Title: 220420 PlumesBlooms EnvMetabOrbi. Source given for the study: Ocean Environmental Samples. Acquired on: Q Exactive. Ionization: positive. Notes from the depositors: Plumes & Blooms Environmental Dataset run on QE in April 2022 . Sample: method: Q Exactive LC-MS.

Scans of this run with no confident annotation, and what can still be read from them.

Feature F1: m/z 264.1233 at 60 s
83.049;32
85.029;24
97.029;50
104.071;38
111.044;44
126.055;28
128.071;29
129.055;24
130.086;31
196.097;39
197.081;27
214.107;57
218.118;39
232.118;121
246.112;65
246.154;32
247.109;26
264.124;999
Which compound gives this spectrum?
The ion is C14H18NO4+.
Peaks:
- 264.124 C14H18NO4+ precursor
- 218.118 C13H16NO2+ (loss of CH2O2)
- 214.107 C10H16NO4+ (loss of C4H2)
- 197.081 C10H13O4+ (loss of C4H5N)
- 196.097 C10H14NO3+ (loss of C4H4O)
- 130.086 C6H12NO2+
- 129.055 C6H9O3+
- 128.071 C6H10NO2+
- 126.055 C6H8NO2+
- 111.044 C6H7O2+
- 104.071 C4H10NO2+
- 97.029 C5H5O2+
- 85.029 C4H5O2+
- 83.049 C5H7O+

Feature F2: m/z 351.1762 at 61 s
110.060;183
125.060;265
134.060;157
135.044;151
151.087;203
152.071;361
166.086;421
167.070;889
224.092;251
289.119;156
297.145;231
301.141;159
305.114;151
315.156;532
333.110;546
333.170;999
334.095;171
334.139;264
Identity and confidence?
Ion formula probably C14H27N2O8+. This ion alone may not settle the call.
Peaks:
- 315.156 C14H23N2O6+ (loss of 2 H2O)
- 297.145 C14H21N2O5+ (loss of 3 H2O)
- 224.092 C11H14NO4+
- 167.070 C9H11O3+
- 166.086 C9H12NO2+
- 152.071 C8H10NO2+
- 151.087 C8H11N2O+
- 135.044 C8H7O2+
- 134.060 C8H8NO+
- 125.060 C7H9O2+
- 110.060 C6H8NO+

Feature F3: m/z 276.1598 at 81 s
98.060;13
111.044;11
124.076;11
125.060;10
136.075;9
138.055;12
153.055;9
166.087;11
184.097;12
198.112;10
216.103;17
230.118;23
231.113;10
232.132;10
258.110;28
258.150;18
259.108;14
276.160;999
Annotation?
Ion formula probably C16H22NO3+.
Peaks:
- 276.160 C16H22NO3+ precursor
- 230.118 C14H16NO2+ (loss of C2H6O)
- 198.112 C10H16NO3+ (loss of C6H6)
- 184.097 C9H14NO3+ (loss of C7H8)
- 166.087 C9H12NO2+
- 153.055 C8H9O3+
- 138.055 C7H8NO2+
- 136.075 C8H10NO+
- 125.060 C7H9O2+
- 124.076 C7H10NO+
- 111.044 C6H7O2+
- 98.060 C5H8NO+

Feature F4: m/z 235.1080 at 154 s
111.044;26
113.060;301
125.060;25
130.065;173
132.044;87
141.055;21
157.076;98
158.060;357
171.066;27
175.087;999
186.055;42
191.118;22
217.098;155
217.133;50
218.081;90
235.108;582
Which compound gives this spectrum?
The ion is C12H15N2O3+. A better scan would help confirm this.
Peaks:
- 235.108 C12H15N2O3+ precursor
- 218.081 C12H12NO3+ (loss of NH3)
- 217.098 C12H13N2O2+ (loss of H2O)
- 186.055 C11H8NO2+ (loss of CH7NO)
- 175.087 C10H11N2O+ (loss of C2H4O2)
- 158.060 C10H8NO+ (loss of C2H7NO2)
- 157.076 C10H9N2+ (loss of C2H6O3)
- 132.044 C8H6NO+
- 130.065 C9H8N+
- 113.060 C6H9O2+

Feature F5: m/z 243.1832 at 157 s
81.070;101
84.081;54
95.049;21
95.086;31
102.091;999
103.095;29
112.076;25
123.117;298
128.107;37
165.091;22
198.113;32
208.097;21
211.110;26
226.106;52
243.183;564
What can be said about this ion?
Fragments with one fitting formula: 123.117 C9H15+, 102.091 C5H12NO+, 84.081 C5H10N+, 81.070 C6H9+. Formula: undetermined. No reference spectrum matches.

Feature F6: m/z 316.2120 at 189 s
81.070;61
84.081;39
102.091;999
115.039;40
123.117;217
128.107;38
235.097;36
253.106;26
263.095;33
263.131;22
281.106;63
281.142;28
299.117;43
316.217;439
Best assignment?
C16H30NO5+; most likely C16H29NO5 as [M+H]+. No structure assigned.
Peaks:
- 123.117 C9H15+
- 115.039 C5H7O3+
- 102.091 C5H12NO+
- 81.070 C6H9+

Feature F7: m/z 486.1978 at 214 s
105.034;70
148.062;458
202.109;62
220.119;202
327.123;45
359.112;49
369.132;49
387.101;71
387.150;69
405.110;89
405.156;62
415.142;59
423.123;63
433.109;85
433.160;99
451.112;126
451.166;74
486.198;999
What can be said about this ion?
Fragments with one fitting formula: 148.062 C6H6N5+. Candidate ion formulas, none certain: C23H28N5O7+ (61% of fragment height). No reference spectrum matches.

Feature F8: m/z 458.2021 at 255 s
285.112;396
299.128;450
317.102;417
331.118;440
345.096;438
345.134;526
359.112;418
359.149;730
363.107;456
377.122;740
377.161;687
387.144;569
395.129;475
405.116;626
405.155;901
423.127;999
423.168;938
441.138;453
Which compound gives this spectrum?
The ion is C21H32NO10+.
Peaks:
- 405.155 C21H25O8+ (loss of 2 H2O + NH3)
- 387.144 C21H23O7+ (loss of H9NO3)
- 377.161 C20H25O7+ (loss of CH7NO3)
- 377.122 C19H21O8+ (loss of C2H11NO2)
- 363.107 C18H19O8+ (loss of C3H13NO2)
- 359.149 C20H23O6+ (loss of CH9NO4)
- 359.112 C19H19O7+ (loss of C2H13NO3)
- 345.134 C19H21O6+
- 345.096 C18H17O7+
- 331.118 C18H19O6+
- 299.128 C18H19O4+

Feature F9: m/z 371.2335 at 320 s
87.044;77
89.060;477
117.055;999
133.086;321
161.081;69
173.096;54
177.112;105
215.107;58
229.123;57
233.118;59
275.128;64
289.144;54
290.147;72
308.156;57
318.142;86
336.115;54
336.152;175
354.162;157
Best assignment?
Fragments with one fitting formula: 161.081 C7H13O4+, 133.086 C6H13O3+, 117.055 C5H9O3+, 89.060 C4H9O2+, 87.044 C4H7O2+. Formula: undetermined. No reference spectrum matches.

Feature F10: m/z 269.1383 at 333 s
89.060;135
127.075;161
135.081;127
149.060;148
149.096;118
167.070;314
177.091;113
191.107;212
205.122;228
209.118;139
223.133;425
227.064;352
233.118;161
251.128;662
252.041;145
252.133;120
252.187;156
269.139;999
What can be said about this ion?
C14H21O5+; most likely C14H20O5 as [M+H]+. No structure assigned.
Peaks:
- 269.139 C14H21O5+ precursor
- 251.128 C14H19O4+ (loss of H2O)
- 233.118 C14H17O3+ (loss of 2 H2O)
- 223.133 C13H19O3+ (loss of CH2O2)
- 209.118 C12H17O3+ (loss of C2H4O2)
- 205.122 C13H17O2+ (loss of CH2O2 + H2O)
- 191.107 C12H15O2+ (loss of C2H6O3)
- 177.091 C11H13O2+ (loss of C3H8O3)
- 167.070 C9H11O3+
- 149.096 C10H13O+
- 149.060 C9H9O2+
- 135.081 C9H11O+
- 127.075 C7H11O2+
- 89.060 C4H9O2+

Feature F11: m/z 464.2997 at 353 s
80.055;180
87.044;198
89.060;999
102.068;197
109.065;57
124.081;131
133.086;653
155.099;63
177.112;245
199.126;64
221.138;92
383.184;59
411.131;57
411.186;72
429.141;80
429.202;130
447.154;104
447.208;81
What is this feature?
Fragments with one fitting formula: 133.086 C6H13O3+, 109.065 C7H9O+, 89.060 C4H9O2+, 87.044 C4H7O2+. Candidate ion formulas, none certain: C26H42NO6+ (53% of fragment height). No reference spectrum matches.

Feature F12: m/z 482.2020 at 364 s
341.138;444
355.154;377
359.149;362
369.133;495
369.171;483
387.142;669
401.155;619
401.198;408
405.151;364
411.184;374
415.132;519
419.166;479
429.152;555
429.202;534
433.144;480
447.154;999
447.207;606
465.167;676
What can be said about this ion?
The ion is C23H32NO10+.

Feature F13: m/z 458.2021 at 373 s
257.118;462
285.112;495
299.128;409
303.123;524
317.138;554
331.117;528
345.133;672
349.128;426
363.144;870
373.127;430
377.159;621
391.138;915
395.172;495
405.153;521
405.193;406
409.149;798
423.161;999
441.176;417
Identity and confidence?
C21H32NO10+; most likely C21H28O10 as [M+NH4]+. No structure assigned.
Peaks:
- 441.176 C21H29O10+ (loss of NH3)
- 409.149 C20H25O9+ (loss of CH7NO)
- 395.172 C20H27O8+ (loss of CH5NO2)
- 391.138 C20H23O8+ (loss of CH9NO2)
- 377.159 C20H25O7+ (loss of CH7NO3)
- 373.127 C20H21O7+ (loss of CH11NO3)
- 363.144 C19H23O7+ (loss of C2H9NO3)
- 349.128 C18H21O7+
- 345.133 C19H21O6+
- 331.117 C18H19O6+
- 317.138 C18H21O5+
- 299.128 C18H19O4+

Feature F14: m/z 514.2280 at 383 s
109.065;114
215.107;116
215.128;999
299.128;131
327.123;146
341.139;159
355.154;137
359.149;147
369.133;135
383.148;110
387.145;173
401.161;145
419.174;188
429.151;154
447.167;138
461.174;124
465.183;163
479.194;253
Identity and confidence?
C24H36NO11+; most likely C24H32O11 as [M+NH4]+. No structure assigned. A better scan would help confirm this.
Peaks:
- 401.161 C22H25O7+
- 387.145 C21H23O7+
- 383.148 C22H23O6+
- 369.133 C21H21O6+
- 355.154 C21H23O5+
- 215.128 C11H19O4+
- 215.107 C14H15O2+
- 109.065 C7H9O+

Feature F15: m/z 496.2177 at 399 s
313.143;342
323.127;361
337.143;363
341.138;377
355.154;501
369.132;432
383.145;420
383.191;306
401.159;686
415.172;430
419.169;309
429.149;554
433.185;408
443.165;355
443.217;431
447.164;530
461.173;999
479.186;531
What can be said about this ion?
C24H34NO10+; most likely C24H30O10 as [M+NH4]+. No structure assigned.

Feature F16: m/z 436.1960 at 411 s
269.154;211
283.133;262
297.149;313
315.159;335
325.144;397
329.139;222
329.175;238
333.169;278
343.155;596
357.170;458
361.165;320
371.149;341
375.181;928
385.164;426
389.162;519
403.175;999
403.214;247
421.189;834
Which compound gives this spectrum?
Ion formula probably C20H31NNaO8+. This ion alone may not settle the call.

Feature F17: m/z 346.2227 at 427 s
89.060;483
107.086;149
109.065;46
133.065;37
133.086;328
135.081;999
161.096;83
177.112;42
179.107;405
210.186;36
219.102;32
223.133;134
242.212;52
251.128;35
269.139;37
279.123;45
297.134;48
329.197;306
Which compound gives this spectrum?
[M+NH4]+ of C17H28O6; a weak lead is Cc1ccc(OCCOCCOCCOCCOCCO)cc1 or something close to it.
Peaks:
- 242.212 C14H28NO2+
- 179.107 C11H15O2+
- 177.112 C8H17O4+
- 161.096 C11H13O+
- 135.081 C9H11O+
- 133.086 C6H13O3+
- 109.065 C7H9O+
- 107.086 C8H11+
- 89.060 C4H9O2+
Possible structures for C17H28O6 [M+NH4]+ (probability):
- Cc1ccc(OCCOCCOCCOCCOCCO)cc1 (33%)
- Cc1cccc(OCCOCCOCCOCCOCCO)c1 (in silico) (4%)
- Cc1ccccc1OCCOCCOCCOCCOCCO (in silico) (3%)
- other (60%)

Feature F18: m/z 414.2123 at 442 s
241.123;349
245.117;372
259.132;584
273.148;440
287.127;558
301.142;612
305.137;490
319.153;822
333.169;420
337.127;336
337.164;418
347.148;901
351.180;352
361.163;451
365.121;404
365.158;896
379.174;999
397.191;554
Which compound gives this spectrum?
C20H32NO8+; most likely C20H28O8 as [M+NH4]+. No structure assigned.

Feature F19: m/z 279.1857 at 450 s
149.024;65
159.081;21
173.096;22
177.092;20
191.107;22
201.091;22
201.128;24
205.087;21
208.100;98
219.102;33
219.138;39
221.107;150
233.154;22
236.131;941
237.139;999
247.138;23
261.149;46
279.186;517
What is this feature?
C19H23N2+; most likely C19H22N2 as [M+H]+. No structure assigned.
Peaks:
- 279.186 C19H23N2+ precursor
- 237.139 C16H17N2+ (loss of C3H6)
- 236.131 C16H16N2+•
- 221.107 C15H13N2+ (loss of C4H10)
Possible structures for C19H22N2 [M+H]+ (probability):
- CCN(c1ccc(-c2cc3ccccc3[nH]2)cc1)C(C)C (in silico) (10%)
- other (90%)

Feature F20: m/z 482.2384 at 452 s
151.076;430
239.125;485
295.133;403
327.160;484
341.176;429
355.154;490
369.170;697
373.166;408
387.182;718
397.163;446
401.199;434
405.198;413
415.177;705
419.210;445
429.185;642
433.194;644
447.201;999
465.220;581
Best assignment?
C24H36NO9+; most likely C24H32O9 as [M+NH4]+. No structure assigned.

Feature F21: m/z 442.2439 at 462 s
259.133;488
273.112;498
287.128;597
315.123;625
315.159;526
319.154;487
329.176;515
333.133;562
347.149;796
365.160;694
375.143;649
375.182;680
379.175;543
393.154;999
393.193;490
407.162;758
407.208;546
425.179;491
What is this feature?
C22H36NO8+; most likely C22H32O8 as [M+NH4]+. No structure assigned.

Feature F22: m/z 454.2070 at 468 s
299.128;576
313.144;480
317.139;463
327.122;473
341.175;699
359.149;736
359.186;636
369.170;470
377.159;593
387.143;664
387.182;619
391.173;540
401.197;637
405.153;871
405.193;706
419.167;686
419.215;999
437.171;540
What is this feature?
C22H32NO9+; most likely C22H28O9 as [M+NH4]+. No structure assigned.

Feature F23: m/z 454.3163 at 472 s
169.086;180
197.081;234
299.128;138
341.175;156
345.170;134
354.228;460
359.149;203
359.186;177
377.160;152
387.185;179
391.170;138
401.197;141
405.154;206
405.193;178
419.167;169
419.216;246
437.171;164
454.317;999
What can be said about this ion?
Ion formula probably C25H44NO6+. Some main peaks are unassigned, so the spectrum may be mixed.

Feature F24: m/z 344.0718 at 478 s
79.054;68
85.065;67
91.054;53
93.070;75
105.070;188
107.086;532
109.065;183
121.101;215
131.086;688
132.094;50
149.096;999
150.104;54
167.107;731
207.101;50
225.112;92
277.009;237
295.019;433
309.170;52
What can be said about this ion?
Fragments with one fitting formula: 131.086 C10H11+, 121.101 C9H13+, 109.065 C7H9O+, 107.086 C8H11+, 105.070 C8H9+, 93.070 C7H9+, 91.054 C7H7+, 85.065 C5H9O+, 79.054 C6H7+. Candidate ion formulas, none certain: C8H20NNaO10P+ (89% of fragment height). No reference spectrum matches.

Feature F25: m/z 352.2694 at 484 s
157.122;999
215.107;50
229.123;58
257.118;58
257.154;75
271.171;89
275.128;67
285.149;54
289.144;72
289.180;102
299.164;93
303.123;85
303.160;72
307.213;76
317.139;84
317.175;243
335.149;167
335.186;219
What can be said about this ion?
[M+NH4]+ of C17H34O6; a weak lead is 2-[2-[2-(2-ethoxyethoxy)ethoxy]ethoxy]ethyl heptanoate, CCCCCCC(=O)OCCOCCOCCOCCOCC or something close to it. Likely class: Fatty Acyls.
Peaks:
- 157.122 C9H17O2+
Possible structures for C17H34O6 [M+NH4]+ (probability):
- 2-[2-[2-(2-ethoxyethoxy)ethoxy]ethoxy]ethyl heptanoate, CCCCCCC(=O)OCCOCCOCCOCCOCC (22%)
- other (78%)
